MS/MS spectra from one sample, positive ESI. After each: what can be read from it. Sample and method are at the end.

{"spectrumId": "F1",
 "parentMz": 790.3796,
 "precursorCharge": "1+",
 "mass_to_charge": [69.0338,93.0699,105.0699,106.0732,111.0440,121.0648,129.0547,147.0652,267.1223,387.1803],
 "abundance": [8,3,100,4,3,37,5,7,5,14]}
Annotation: Ion formula probably C44H56NO12+. Another ion of the same compound would help confirm this. Retention time: 305 s.
Peaks:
m/z 387.1803 C22H27O6+
m/z 267.1223 C14H19O5+
m/z 147.0652 C6H11O4+
m/z 129.0547 C6H9O3+
m/z 121.0648 C8H9O+
m/z 105.0699 C8H9+
m/z 69.0338 C4H5O+

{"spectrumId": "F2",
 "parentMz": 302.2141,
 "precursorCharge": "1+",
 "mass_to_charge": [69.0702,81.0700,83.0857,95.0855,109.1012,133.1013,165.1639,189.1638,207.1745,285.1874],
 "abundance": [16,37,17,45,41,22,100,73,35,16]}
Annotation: Ion formula probably C16H32NO2S+. Retention time: 311 s.
Peaks:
m/z 285.1874 C16H29O2S+
m/z 207.1745 C14H23O+
m/z 189.1638 C14H21+
m/z 165.1639 C12H21+
m/z 133.1013 C10H13+
m/z 109.1012 C8H13+
m/z 95.0855 C7H11+
m/z 83.0857 C6H11+
m/z 81.0700 C6H9+
m/z 69.0702 C5H9+

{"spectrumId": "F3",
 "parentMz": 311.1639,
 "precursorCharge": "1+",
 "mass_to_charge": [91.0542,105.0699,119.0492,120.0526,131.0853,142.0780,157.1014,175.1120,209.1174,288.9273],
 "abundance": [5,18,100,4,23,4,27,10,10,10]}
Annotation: Ion formula probably C20H23O3+. A better scan would help confirm this. Retention time: 309 s.
Peaks:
m/z 209.1174 C12H17O3+
m/z 175.1120 C12H15O+
m/z 157.1014 C12H13+
m/z 131.0853 C10H11+
m/z 119.0492 C8H7O+
m/z 105.0699 C8H9+
m/z 91.0542 C7H7+

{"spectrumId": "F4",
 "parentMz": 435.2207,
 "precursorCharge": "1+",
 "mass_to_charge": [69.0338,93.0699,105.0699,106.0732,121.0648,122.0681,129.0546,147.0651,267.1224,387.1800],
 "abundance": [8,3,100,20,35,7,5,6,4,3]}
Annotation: Small ions: 129.0546 C6H9O3+, 121.0648 C8H9O+, 105.0699 C8H9+, 69.0338 C4H5O+. No formula scored well. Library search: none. Retention time: 305 s.

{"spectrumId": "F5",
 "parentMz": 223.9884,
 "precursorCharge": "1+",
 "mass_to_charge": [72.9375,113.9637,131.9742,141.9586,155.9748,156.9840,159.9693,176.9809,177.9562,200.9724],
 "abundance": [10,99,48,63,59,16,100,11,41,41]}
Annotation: Likely inorganic or metal-containing ion. Retention time: 311 s.

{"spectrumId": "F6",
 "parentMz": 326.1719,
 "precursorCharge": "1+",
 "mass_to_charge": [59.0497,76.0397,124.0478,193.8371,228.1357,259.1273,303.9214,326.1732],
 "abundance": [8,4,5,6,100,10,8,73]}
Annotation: Ion formula probably C18H25NNaO3+. Another ion of the same compound would help confirm this. Retention time: 308 s.
Peaks:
m/z 326.1732 C18H25NNaO3+ precursor
m/z 228.1357 C13H19NNaO+
m/z 76.0397 C2H6NO2+
m/z 59.0497 C3H7O+

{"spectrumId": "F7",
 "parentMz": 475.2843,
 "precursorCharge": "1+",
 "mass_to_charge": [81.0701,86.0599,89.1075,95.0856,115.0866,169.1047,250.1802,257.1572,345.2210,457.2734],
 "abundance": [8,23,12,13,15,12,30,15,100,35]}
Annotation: Likely formula C23H42N2O6S ([M+H]+, ion C23H43N2O6S+). Retention time: 309 s.
Peaks:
m/z 457.2734 C23H41N2O5S+
m/z 345.2210 C17H33N2O3S+
m/z 257.1572 C14H25O2S+
m/z 250.1802 C15H24NO2+
m/z 169.1047 C10H17S+
m/z 115.0866 C5H11N2O+
m/z 95.0856 C7H11+
m/z 89.1075 C4H13N2+
m/z 86.0599 C4H8NO+
m/z 81.0701 C6H9+

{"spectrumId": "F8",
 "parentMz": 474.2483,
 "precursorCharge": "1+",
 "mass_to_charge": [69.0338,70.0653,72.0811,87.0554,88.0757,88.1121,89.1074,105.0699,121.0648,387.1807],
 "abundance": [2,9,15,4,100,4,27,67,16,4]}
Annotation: Small ions: 121.0648 C8H9O+, 105.0699 C8H9+, 89.1074 C4H13N2+, 88.0757 C4H10NO+, 72.0811 C4H10N+, 70.0653 C4H8N+. No formula scored well. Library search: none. Retention time: 306 s.
